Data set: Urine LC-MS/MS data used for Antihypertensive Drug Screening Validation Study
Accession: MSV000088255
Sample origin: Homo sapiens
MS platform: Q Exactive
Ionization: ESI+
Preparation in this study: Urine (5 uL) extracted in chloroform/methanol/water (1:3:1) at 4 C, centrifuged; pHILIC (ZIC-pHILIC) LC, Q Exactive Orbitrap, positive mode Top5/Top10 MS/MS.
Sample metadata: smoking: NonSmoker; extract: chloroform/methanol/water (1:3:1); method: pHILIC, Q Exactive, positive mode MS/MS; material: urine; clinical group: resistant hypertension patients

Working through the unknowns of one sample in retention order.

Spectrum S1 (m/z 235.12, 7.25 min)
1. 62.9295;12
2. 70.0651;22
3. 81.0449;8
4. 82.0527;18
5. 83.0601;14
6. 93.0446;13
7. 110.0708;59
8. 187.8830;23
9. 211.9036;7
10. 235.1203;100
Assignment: By mass alone: 110.0708 C5H8N3+, 93.0446 C5H5N2+, 83.0601 C4H7N2+, 81.0449 C4H5N2+, 70.0651 C4H8N+. Commonly read as 110.0708 (histidine immonium), 70.0651 (proline immonium), though other structures fit.

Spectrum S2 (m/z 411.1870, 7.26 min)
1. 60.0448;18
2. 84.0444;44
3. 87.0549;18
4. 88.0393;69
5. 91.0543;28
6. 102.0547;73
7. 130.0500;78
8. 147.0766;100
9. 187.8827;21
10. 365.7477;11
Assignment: By mass alone: 147.0766 C5H11N2O3+, 130.0500 C5H8NO3+, 102.0547 C4H8NO2+, 91.0543 C7H7+, 88.0393 C3H6NO2+, 87.0549 C3H7N2O+, 84.0444 C4H6NO+, 60.0448 C2H6NO+. Commonly read as 91.0543 (benzyl or tropylium), 84.0444 (glutamate or glutamine fragment), though other structures fit.

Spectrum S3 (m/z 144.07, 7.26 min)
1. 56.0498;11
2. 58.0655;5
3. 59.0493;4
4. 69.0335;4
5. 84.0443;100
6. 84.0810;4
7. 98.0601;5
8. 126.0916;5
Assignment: Not annotated.

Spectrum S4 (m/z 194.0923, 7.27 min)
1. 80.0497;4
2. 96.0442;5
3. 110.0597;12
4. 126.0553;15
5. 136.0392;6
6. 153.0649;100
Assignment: By mass alone: 126.0553 C6H8NO2+, 110.0597 C6H8NO+.

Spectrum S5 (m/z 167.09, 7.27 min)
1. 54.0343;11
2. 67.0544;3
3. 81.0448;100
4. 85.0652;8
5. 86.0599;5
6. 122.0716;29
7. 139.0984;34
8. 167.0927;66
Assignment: Unknown.

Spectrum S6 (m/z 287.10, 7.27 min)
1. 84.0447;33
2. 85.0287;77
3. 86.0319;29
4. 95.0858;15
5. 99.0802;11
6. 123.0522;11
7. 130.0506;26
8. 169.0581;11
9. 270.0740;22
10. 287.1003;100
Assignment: By mass alone: 99.0802 C6H11O+, 95.0858 C7H11+, 85.0287 C4H5O2+, 84.0447 C4H6NO+. Commonly read as 84.0447 (glutamate or glutamine fragment), though other structures fit.

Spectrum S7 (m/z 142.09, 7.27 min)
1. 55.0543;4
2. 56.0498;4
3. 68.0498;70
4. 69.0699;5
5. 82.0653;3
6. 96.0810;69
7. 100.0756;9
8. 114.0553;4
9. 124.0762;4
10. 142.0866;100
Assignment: No annotation.

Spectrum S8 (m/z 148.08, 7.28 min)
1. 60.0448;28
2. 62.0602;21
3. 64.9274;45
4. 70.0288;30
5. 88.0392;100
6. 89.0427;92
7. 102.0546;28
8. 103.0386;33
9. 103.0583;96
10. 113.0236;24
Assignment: Best ion formula, uncertain: C5H11N2O3+. The selected precursor is its M+1 isotope peak.

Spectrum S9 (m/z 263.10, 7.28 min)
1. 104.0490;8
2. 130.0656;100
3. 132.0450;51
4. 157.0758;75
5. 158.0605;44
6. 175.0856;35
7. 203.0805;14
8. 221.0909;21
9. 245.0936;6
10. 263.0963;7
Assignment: By mass alone: 104.0490 C7H6N+.

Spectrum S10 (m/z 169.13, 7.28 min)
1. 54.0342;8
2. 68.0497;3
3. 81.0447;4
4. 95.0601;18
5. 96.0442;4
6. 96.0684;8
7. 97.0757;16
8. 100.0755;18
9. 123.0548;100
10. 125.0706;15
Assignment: By mass alone: 97.0757 C5H9N2+, 95.0601 C5H7N2+.

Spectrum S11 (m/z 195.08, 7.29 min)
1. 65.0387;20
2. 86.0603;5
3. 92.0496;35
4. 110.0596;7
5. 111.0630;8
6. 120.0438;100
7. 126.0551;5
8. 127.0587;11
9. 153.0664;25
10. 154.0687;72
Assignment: By mass alone: 86.0603 C4H8NO+, 65.0387 C5H5+.

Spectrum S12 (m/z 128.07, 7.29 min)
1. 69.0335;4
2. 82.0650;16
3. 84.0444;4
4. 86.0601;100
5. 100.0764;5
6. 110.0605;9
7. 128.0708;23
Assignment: By mass alone: 110.0605 C6H8NO+, 86.0601 C4H8NO+, 82.0650 C5H8N+.

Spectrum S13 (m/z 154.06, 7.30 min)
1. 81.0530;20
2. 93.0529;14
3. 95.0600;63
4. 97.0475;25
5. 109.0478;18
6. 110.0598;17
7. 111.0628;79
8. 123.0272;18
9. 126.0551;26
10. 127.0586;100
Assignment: By mass alone: 126.0551 C6H8NO2+, 110.0598 C6H8NO+, 95.0600 C5H7N2+.

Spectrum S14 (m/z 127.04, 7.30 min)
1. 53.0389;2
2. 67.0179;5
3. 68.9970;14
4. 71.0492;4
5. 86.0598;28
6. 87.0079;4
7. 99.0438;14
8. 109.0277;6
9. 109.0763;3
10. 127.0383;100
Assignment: By mass alone: 99.0438 C5H7O2+, 87.0079 C3H3O3+, 71.0492 C4H7O+, 67.0179 C4H3O+, 53.0389 C4H5+.

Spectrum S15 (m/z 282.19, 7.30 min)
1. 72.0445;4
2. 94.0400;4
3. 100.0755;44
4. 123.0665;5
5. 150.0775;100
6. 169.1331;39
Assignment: By mass alone: 169.1331 C9H17N2O+, 100.0755 C5H10NO+.
